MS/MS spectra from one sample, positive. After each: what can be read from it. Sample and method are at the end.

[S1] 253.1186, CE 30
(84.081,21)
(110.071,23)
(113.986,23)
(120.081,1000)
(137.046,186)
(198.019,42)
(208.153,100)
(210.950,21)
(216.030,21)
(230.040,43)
C12H17N2O4+; most likely C12H16N2O4 as [M+H]+. No structure assigned. A better scan would help confirm this. Estimated probability 0.76.
Peaks:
120.081 = C8H10N+
Chance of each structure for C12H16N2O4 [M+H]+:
H-Phe-Ser-OH, NC(Cc1ccccc1)C(=O)NC(CO)C(=O)O (0.15)
none of these (0.85)

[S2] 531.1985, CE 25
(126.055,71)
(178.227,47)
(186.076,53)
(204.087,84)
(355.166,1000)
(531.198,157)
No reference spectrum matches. Tentative formulas, best first: C26H31N2O10+ 0.19. Mass differences fit C6H8O6 to 355.166. Small ions: 126.055 C6H8NO2+.

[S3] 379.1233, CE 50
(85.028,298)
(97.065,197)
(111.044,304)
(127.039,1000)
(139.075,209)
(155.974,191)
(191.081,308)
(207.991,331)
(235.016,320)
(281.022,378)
Tentative composition C15H23O11+. This ion alone may not settle the call. Estimated probability 0.71.
Peaks:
139.075 = C8H11O2+
127.039 = C6H7O3+
111.044 = C6H7O2+
97.065 = C6H9O+
85.028 = C4H5O2+

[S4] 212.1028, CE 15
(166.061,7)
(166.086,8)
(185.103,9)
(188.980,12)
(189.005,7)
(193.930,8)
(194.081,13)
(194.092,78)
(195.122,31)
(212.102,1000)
Ion formula C9H14N3O3+; adduct and structure open. A better scan would help confirm this.

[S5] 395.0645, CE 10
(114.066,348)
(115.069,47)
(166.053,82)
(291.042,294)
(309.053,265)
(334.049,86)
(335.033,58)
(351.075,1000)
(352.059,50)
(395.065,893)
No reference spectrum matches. No confident formula. Mass differences fit CO2 to 351.075. Small ions: 114.066 C4H8N3O+.

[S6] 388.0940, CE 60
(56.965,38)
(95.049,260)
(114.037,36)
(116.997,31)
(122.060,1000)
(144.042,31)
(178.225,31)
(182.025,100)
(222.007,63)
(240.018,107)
[M+Na]+ of C16H19N3O5S; a weak lead is Amoxicillin, CC1(C)SC2C(NC(=O)C(N)c3ccc(O)cc3)C(=O)N2C1C(=O)O or something close to it. Class: Peptidomimetics. A better scan would help confirm this. Estimated probability 0.54.
Peaks:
122.060 = C7H8NO+
95.049 = C6H7O+
Chance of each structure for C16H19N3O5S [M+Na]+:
Amoxicillin, CC1(C)SC2C(NC(=O)C(N)c3ccc(O)cc3)C(=O)N2C1C(=O)O (0.54)
CC1(C(=O)O)CSC2C(NC(=O)C(N)c3ccc(O)cc3)C(=O)N2C1 (0.03)
none of these (0.43)

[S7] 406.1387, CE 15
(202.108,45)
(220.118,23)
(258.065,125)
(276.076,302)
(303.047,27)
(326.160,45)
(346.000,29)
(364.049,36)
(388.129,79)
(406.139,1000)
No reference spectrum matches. No confident formula. Mass differences fit H2O to 388.129.

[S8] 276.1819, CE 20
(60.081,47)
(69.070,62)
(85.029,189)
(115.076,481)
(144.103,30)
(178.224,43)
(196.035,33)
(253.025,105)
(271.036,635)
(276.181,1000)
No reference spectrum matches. No confident formula. Small ions: 115.076 C6H11O2+, 85.029 C4H5O2+, 69.070 C5H9+, 60.081 C3H10N+. Often a marker: 85.029 (the acylcarnitine marker); isomers are possible.

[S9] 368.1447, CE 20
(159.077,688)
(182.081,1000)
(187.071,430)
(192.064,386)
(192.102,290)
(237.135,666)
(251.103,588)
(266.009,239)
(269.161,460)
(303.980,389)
Tentative composition C16H22N3O7+. A better scan would help confirm this. Estimated probability 0.85.
Peaks:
251.103 = C12H15N2O4+
192.102 = C11H14NO2+
187.071 = C7H11N2O4+
182.081 = C9H12NO3+
159.077 = C6H11N2O3+
Chance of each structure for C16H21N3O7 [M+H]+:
Ala-Asp-Tyr, CC(N)C(=O)NC(CC(=O)O)C(=O)NC(Cc1ccc(O)cc1)C(=O)O (0.09)
Tyr-Asp-Ala, CC(NC(=O)C(CC(=O)O)NC(=O)C(N)Cc1ccc(O)cc1)C(=O)O (0.08)
Asp-Tyr-Ala, CC(NC(=O)C(Cc1ccc(O)cc1)NC(=O)C(N)CC(=O)O)C(=O)O (0.03)
none of these (0.80)

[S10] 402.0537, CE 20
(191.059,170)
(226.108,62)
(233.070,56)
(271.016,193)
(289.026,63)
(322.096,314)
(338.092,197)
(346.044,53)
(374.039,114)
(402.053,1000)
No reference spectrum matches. No confident formula. Mass differences fit SO3 to 322.096.

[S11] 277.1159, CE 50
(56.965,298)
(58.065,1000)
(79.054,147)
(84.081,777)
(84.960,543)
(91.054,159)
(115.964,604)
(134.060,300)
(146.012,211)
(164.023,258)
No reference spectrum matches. No confident formula. Small ions: 134.060 C8H8NO+, 91.054 C7H7+, 84.081 C5H10N+, 79.054 C6H7+, 58.065 C3H8N+. Often a marker: 91.054 (benzyl or tropylium), 84.081 (lysine or pipecolate immonium); isomers are possible.

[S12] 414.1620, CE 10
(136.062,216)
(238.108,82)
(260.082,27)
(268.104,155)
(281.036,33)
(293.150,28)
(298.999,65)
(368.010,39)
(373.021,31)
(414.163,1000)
C16H24N5O8+; most likely C16H23N5O8 as [M+H]+. No structure assigned. A better scan would help confirm this. Estimated probability 0.85.
Peaks:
414.163 = C16H24N5O8+ precursor
293.150 = C15H21N2O4+
268.104 = C10H14N5O4+
238.108 = C12H16NO4+
136.062 = C5H6N5+
Chance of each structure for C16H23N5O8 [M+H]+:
CC1OC(OCC2OC(n3cnc4c(N)ncnc43)C(O)C2O)C(O)C(O)C1O (in silico) (0.08)
CC1OC(OC2C(CO)OC(n3cnc4c(N)ncnc43)C2O)C(O)C(O)C1O (in silico) (0.03)
none of these (0.89)

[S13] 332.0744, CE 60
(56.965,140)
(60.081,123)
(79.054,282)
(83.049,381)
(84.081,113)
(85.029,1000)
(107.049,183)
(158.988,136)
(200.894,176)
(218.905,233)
C14H15NNaO7+; most likely C14H15NO7 as [M+Na]+. No structure assigned. A better scan would help confirm this. Estimated probability 0.92.
Peaks:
107.049 = C7H7O+
85.029 = C4H5O2+
84.081 = C5H10N+
83.049 = C5H7O+
79.054 = C6H7+
60.081 = C3H10N+

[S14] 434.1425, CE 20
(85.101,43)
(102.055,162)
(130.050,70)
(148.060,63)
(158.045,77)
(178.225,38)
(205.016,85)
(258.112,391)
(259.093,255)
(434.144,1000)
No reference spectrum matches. No confident formula. Small ions: 158.045 C6H8NO4+, 130.050 C5H8NO3+, 102.055 C4H8NO2+, 85.101 C6H13+.

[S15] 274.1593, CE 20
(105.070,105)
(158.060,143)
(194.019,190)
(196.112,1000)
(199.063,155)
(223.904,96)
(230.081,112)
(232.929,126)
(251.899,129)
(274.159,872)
Tentative composition C20H20N+. Estimated probability 0.59.
Peaks:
274.159 = C20H20N+ precursor
196.112 = C14H14N+ (C6H6 lost)
105.070 = C8H9+

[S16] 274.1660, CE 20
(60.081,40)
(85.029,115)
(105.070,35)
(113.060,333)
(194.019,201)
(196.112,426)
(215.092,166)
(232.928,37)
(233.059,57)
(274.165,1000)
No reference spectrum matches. No confident formula. Mass differences fit C3H9N to 215.092. Small ions: 113.060 C6H9O2+, 85.029 C4H5O2+, 60.081 C3H10N+. Often a marker: 85.029 (the acylcarnitine marker); isomers are possible.

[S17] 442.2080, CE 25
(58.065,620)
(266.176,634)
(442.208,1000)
Tentative composition C21H32NO9+. A better scan would help confirm this. Estimated probability 0.78.
Peaks:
442.208 = C21H32NO9+ precursor
266.176 = C15H24NO3+
58.065 = C3H8N+
Chance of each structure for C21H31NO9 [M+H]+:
CN(C)CC1CC(OC2OC(C(=O)O)C(O)C(O)C2O)CCC1(O)c1cccc(O)c1 (0.07)
CN(C)CC1CC(O)CCC1(OC1OC(C(=O)O)C(O)C(O)C1O)c1cccc(O)c1 (0.06)
none of these (0.87)

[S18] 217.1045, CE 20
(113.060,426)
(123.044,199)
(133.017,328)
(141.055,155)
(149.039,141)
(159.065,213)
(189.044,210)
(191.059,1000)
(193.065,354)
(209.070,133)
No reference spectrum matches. No confident formula. Small ions: 159.065 C7H11O4+, 141.055 C7H9O3+.

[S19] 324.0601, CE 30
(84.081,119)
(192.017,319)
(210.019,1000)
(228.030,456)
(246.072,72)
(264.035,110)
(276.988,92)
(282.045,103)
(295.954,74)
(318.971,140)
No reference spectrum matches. No confident formula. Mass differences fit C5H8O4 to 192.017. Small ions: 84.081 C5H10N+.

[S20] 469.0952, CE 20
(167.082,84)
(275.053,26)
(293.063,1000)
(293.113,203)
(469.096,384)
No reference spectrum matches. No confident formula. Mass differences fit C6H8O6 to 293.063. Small ions: 167.082 C8H11N2O2+.

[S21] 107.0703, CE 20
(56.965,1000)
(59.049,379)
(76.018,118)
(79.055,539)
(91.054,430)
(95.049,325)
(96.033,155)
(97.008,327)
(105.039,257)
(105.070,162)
Tentative composition C4H11O3+. This spectrum alone may not be enough to confirm it. Much of the strong signal is not assigned to this ion.

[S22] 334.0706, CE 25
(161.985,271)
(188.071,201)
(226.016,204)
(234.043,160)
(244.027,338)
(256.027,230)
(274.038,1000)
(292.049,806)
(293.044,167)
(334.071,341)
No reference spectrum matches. No confident formula.

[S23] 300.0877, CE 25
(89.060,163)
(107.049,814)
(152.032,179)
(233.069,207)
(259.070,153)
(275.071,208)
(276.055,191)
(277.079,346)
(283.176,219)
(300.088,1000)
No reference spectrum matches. No confident formula. Small ions: 107.049 C7H7O+, 89.060 C4H9O2+. Often a marker: 89.060 (polyethylene glycol unit); isomers are possible.

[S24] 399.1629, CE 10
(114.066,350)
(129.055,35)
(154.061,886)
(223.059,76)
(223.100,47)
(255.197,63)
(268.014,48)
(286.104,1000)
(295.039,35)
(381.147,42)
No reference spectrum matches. Tentative formulas, best first: C15H23N6O7+ 0.26. Small ions: 154.061 C6H8N3O2+, 114.066 C4H8N3O+.

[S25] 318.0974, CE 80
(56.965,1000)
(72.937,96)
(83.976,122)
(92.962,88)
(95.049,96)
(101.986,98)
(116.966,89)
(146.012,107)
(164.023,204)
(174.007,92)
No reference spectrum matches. No confident formula. Small ions: 95.049 C6H7O+.

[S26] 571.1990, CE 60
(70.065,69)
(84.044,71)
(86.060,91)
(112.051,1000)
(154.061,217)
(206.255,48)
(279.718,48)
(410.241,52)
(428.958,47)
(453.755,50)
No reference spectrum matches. No confident formula. Small ions: 154.061 C6H8N3O2+, 112.051 C4H6N3O+, 86.060 C4H8NO+, 84.044 C4H6NO+, 70.065 C4H8N+.

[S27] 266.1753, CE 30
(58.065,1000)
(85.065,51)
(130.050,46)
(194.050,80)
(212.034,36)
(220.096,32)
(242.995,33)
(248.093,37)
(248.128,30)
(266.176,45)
Tentative composition C15H24NO3+. Estimated probability 0.75.
Peaks:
266.176 = C15H24NO3+ precursor
130.050 = C5H8NO3+
85.065 = C5H9O+
58.065 = C3H8N+

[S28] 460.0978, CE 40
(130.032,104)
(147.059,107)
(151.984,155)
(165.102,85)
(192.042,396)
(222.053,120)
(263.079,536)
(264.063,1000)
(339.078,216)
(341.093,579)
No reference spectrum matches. Tentative formulas, best first: C19H23N3NaO5S2+ 0.15. Small ions: 165.102 C9H13N2O+.

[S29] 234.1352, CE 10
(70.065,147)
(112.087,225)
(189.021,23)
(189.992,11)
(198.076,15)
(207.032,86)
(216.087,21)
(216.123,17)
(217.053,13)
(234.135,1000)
Tentative composition C11H16N5O+. Estimated probability 0.57.
Peaks:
234.135 = C11H16N5O+ precursor
112.087 = C5H10N3+
70.065 = C4H8N+

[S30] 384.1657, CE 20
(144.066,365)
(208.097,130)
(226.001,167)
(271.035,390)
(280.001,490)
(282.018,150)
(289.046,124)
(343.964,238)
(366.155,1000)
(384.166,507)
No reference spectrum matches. No confident formula. Mass differences fit H2O to 366.155. Small ions: 144.066 C6H10NO3+.

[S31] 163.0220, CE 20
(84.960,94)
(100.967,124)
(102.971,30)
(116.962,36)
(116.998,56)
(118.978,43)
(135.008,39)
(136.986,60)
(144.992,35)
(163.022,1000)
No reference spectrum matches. No confident formula.

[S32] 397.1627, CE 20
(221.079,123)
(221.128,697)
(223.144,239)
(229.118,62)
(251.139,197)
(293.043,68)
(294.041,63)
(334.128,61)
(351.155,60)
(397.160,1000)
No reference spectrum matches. No confident formula.

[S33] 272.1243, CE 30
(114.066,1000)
Tentative composition C11H18N3O5+. A better scan would help confirm this. Estimated probability 0.87.
Peaks:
114.066 = C4H8N3O+

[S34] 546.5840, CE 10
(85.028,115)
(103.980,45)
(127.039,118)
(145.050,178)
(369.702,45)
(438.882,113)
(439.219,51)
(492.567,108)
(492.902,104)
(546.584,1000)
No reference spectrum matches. No confident formula. Small ions: 145.050 C6H9O4+, 127.039 C6H7O3+, 85.028 C4H5O2+.

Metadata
Study organism: Homo sapiens
Study: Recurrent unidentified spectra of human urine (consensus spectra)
